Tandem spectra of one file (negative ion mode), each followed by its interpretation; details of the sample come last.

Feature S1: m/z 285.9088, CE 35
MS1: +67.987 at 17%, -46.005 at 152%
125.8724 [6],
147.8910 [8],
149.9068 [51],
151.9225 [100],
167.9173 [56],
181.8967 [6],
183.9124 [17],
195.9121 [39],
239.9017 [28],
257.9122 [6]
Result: Reads as inorganic or metal-containing ion. RT = 160 s

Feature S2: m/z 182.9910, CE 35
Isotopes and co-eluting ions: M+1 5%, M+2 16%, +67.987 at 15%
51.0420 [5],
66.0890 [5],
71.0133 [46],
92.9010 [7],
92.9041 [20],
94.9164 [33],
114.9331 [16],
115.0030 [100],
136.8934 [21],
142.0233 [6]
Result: Unassigned. RT = 164 s

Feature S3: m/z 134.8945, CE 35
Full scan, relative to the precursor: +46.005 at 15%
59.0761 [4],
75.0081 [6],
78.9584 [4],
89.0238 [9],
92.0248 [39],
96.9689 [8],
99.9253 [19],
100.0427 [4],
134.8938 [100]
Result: No confident match or formula. RT = 162 s

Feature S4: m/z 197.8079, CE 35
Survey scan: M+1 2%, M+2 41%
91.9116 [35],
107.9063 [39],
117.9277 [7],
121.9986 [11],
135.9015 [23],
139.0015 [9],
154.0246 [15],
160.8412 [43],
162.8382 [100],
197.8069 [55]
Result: Reads as inorganic or metal-containing ion. RT = 166 s

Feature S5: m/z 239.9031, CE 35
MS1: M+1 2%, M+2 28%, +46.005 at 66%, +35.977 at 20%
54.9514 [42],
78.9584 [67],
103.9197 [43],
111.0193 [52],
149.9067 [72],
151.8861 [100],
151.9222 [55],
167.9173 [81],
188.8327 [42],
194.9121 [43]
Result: Reads as inorganic or metal-containing ion. RT = 162 s

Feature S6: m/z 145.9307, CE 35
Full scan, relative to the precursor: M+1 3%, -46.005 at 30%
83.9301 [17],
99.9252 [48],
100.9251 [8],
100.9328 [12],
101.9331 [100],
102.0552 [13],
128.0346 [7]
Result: Reads as inorganic or metal-containing ion. RT = 165 s

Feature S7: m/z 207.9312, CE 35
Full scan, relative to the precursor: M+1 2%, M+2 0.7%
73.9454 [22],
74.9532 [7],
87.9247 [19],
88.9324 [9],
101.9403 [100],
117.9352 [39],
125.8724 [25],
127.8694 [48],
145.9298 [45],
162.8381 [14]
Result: Reads as inorganic or metal-containing ion. RT = 160 s

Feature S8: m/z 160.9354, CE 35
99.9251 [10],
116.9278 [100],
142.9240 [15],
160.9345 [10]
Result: Reads as inorganic or metal-containing ion. RT = 165 s

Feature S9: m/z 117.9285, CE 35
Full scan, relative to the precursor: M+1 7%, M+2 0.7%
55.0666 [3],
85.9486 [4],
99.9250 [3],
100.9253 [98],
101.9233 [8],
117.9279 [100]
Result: Reads as inorganic or metal-containing ion. This scan alone may not settle the call. RT = 160 s

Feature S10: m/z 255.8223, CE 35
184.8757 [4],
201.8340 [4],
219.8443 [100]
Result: Reads as inorganic or metal-containing ion. RT = 164 s

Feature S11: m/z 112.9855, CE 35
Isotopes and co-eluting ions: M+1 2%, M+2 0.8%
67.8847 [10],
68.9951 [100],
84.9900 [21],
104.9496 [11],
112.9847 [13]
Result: Tentatively Trifluoroacetic acid, O=C(O)C(F)(F)F (C2HF3O2, [M-H]-). Likely class: Carboxylic acids and derivatives. RT = 160 s.
Candidates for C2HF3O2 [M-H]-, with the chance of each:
  Trifluoroacetic acid, O=C(O)C(F)(F)F (0.51)
  2,2-difluoro-2-hydroxyacetyl fluoride, O=C(F)C(O)(F)F (0.19)
  none of these (0.30)
Peak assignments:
  68.9951 CF3- loss of CO2
  84.9900 CF3O- loss of CO
  112.9847 precursor

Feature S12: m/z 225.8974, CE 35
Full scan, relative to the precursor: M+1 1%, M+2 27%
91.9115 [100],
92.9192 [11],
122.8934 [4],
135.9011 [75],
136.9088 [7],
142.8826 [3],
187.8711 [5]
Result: Reads as inorganic or metal-containing ion. RT = 165 s

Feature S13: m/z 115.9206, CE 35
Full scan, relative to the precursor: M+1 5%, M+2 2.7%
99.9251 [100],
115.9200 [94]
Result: Reads as inorganic or metal-containing ion. This scan alone may not settle the call. RT = 160 s

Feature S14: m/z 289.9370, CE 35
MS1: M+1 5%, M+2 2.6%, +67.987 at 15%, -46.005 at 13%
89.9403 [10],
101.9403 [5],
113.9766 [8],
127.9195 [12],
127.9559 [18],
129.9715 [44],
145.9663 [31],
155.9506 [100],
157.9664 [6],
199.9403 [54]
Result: Reads as inorganic or metal-containing ion. RT = 164 s

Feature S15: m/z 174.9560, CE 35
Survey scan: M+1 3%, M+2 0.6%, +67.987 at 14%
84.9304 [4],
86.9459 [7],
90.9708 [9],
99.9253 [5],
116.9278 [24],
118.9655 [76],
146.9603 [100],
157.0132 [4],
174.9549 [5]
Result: Probably not a sample metabolite as such: calcium adduct ion, CaC3H3O6-. RT = 163 s

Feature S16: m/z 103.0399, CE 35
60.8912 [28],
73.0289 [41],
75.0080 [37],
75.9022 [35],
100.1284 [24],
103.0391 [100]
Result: Composition C4H7O3-; not identified further. The spectrum may be mixed. RT = 162 s

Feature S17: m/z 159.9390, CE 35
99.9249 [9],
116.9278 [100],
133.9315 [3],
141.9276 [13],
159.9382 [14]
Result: Reads as inorganic or metal-containing ion. RT = 161 s

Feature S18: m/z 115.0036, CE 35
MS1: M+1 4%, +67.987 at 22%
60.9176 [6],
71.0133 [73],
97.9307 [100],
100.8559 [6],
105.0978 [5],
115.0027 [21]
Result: Composition C4H3O4-; not identified further. This scan alone may not settle the call. RT = 162 s

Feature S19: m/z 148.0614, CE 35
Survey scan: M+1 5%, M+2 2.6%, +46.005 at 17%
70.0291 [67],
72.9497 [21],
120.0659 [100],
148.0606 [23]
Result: Tentative composition C5H10NO4-. RT = 162 s.
Peak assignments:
  70.0291 C3H4NO- loss of C2H6O3
  120.0659 C4H10NO3- loss of CO
  148.0606 precursor

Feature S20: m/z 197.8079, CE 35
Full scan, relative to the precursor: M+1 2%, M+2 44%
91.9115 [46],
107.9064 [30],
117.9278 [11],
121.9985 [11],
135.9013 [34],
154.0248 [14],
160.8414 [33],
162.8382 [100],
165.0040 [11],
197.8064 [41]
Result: Reads as inorganic or metal-containing ion. RT = 161 s

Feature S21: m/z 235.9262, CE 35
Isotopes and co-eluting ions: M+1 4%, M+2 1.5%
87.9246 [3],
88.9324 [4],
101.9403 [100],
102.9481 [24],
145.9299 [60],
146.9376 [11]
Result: Reads as inorganic or metal-containing ion. RT = 161 s

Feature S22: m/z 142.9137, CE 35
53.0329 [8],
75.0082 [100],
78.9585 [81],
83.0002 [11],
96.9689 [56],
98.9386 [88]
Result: Reads as inorganic or metal-containing ion. The spectrum may be mixed. RT = 164 s

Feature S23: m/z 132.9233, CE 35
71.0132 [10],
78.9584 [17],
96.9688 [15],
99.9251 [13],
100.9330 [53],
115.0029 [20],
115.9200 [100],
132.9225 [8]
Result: Reads as inorganic or metal-containing ion. The spectrum may be mixed. RT = 162 s

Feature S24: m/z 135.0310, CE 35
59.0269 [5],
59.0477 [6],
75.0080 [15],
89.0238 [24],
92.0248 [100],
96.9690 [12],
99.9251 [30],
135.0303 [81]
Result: Composition C5H3N4O-; not identified further. This scan alone may not settle the call. The spectrum may be mixed. RT = 160 s.
Peak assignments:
  92.0248 C4H2N3- loss of HNCO
  135.0303 precursor

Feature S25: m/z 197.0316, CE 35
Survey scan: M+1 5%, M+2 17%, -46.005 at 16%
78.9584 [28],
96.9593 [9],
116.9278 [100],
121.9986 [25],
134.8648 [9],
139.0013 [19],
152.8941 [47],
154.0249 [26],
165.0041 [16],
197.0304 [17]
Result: Tentative composition C6H5N4O4-. This ion alone may not settle the call. Much of the strong signal is not assigned to this ion. RT = 161 s

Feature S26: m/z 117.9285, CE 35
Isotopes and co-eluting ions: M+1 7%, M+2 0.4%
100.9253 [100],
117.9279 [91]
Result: Reads as inorganic or metal-containing ion. This scan alone may not settle the call. RT = 165 s

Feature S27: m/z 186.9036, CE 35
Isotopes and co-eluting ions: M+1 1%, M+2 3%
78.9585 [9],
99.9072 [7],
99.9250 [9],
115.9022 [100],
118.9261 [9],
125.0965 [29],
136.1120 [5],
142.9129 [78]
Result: Reads as inorganic or metal-containing ion. RT = 159 s

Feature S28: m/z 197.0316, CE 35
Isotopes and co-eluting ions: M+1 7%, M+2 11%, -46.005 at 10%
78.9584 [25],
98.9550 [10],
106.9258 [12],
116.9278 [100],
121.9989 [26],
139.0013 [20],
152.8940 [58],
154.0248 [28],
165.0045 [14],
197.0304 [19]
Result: Tentative composition C6H5N4O4-. This ion alone may not settle the call. Much of the strong signal is not assigned to this ion. RT = 166 s

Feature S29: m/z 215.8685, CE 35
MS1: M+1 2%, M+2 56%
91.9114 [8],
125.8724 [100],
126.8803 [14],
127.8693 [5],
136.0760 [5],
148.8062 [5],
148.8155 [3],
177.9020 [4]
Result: Reads as inorganic or metal-containing ion. RT = 163 s

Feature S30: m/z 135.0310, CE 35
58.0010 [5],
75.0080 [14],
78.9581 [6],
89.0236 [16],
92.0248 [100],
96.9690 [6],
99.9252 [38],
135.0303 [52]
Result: Composition C5H3N4O-; not identified further. This scan alone may not settle the call. The spectrum may be mixed. RT = 166 s.
Peak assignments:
  92.0248 C4H2N3- loss of HNCO
  135.0303 precursor

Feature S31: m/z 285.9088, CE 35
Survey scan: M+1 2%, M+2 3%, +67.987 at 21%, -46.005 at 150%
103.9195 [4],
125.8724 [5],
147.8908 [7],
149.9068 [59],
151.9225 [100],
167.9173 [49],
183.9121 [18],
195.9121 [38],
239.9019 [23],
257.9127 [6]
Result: Reads as inorganic or metal-containing ion. RT = 166 s

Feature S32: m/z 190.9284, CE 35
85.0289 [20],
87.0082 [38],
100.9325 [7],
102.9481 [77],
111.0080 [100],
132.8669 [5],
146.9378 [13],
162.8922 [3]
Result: Reads as inorganic or metal-containing ion. The spectrum may be mixed. RT = 160 s

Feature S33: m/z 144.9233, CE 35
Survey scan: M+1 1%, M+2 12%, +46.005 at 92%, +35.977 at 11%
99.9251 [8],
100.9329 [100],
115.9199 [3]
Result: Reads as inorganic or metal-containing ion. RT = 160 s

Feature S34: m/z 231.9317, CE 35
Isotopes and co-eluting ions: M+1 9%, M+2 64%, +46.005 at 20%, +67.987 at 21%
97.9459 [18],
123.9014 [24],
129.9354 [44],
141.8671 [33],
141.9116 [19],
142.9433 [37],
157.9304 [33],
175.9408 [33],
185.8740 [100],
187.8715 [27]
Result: Reads as inorganic or metal-containing ion. RT = 162 s

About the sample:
Species: Homo sapiens
Mass spectrometer: Thermo Fusion Tribrid Orbitrap
Preparation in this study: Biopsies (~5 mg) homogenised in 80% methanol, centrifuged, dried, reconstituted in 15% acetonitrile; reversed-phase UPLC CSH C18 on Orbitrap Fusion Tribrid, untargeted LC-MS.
Treatment: before FMT-AID
Material: colon biopsy
Clinical group: ulcerative colitis
Run details: sample source: Biopsy; factor: Pre-FMT
Project: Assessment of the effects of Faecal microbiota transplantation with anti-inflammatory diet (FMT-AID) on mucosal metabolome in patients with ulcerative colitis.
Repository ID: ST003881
